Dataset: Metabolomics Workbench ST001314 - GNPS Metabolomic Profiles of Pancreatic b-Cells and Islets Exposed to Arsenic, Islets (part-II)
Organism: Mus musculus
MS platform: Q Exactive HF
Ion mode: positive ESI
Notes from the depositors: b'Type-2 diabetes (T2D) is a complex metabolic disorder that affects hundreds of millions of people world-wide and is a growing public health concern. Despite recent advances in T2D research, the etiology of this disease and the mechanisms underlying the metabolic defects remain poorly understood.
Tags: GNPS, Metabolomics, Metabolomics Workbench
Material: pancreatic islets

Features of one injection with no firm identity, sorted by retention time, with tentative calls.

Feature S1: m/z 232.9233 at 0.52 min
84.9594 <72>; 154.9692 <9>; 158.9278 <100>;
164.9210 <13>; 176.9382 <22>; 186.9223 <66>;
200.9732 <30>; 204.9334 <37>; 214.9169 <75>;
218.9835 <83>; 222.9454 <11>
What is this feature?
Reads as inorganic or metal-containing ion.

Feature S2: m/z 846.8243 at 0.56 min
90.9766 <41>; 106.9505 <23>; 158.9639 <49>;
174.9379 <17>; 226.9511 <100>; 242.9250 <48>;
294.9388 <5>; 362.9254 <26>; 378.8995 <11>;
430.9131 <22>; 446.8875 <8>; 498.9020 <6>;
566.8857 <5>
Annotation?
Reads as salt cluster ion (C11H16O23Na11K2+).

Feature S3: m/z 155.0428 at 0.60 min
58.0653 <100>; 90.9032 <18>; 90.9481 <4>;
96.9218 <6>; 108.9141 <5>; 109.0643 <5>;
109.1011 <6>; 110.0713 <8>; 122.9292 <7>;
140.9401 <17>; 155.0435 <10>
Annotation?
No formula scored well. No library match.

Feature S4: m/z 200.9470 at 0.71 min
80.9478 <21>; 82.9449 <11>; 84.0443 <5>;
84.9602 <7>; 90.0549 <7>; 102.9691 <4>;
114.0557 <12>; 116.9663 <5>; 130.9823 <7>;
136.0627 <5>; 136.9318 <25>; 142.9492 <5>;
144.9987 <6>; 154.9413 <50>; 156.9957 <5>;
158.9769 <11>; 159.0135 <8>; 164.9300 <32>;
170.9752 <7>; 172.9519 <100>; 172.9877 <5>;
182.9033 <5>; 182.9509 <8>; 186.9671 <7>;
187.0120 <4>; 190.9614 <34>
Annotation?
Reads as inorganic or metal-containing ion.

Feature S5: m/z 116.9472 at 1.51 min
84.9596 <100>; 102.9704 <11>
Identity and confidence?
Reads as inorganic or metal-containing ion.

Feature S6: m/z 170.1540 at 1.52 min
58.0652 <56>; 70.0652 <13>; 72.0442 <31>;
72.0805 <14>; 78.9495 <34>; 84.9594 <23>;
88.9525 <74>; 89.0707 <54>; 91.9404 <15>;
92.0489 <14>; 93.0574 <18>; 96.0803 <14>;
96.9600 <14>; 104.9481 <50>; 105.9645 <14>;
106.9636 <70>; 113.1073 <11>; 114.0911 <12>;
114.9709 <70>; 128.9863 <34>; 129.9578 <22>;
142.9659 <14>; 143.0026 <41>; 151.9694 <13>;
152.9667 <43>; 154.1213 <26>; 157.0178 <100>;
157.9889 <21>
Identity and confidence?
Ion formula probably C10H20NO+. Much of the strong signal is not assigned to this ion.

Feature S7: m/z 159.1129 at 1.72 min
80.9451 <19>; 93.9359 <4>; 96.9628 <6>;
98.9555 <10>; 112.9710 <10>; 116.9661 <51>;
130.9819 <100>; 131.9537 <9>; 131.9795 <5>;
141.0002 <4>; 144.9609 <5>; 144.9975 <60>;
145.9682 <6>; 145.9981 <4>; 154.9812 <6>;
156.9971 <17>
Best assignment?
Ion formula probably C7H15N2O2+. The call may need more than this one scan.

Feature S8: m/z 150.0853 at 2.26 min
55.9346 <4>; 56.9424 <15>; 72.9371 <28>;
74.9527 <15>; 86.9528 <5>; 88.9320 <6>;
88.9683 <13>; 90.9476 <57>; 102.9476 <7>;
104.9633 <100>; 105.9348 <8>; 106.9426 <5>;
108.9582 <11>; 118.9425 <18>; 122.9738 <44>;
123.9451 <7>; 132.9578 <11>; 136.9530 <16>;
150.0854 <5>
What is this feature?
Reads as inorganic or metal-containing ion.

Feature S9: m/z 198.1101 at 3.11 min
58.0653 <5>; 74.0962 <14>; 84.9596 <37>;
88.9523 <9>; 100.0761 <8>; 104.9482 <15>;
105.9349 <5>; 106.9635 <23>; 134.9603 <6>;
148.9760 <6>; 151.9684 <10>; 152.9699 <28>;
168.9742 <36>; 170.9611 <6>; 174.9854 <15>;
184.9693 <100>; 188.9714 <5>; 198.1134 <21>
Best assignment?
Ion formula probably C8H17NNaO3+. This ion alone may not settle the call. Much of the strong signal is not assigned to this ion.

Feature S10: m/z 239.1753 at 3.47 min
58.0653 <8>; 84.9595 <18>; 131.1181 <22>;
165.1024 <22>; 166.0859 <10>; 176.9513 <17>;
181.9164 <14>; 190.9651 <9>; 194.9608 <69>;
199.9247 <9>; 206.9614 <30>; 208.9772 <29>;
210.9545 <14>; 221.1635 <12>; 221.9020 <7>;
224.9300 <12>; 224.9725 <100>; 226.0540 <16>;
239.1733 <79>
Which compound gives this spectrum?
Ion formula probably C13H23N2O2+. This ion alone may not settle the call.

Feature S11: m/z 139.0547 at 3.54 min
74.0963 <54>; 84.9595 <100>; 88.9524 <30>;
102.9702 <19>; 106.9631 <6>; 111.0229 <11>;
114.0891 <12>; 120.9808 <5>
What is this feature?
Losses from the precursor: C2H4 to 111.0229. No formula scored well. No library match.

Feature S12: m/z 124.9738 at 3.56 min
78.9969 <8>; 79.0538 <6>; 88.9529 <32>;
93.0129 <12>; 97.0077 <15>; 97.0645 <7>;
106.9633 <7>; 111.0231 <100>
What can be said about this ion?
Losses from the precursor: 2 H2O to 88.9529. No formula scored well. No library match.

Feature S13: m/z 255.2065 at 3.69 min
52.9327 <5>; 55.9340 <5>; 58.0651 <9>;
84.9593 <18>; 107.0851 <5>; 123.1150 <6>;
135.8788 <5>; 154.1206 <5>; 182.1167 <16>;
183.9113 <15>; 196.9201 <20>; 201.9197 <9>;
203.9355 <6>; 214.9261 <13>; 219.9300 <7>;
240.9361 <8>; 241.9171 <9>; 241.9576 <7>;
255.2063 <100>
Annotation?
No formula scored well. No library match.

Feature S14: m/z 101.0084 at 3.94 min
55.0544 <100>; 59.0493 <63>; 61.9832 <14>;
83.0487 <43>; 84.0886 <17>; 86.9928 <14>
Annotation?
No formula scored well. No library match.

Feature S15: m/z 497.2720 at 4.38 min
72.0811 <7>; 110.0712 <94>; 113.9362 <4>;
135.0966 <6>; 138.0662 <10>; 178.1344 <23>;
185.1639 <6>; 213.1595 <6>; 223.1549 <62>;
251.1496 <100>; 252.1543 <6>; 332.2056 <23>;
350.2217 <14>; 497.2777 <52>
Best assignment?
No formula scored well. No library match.
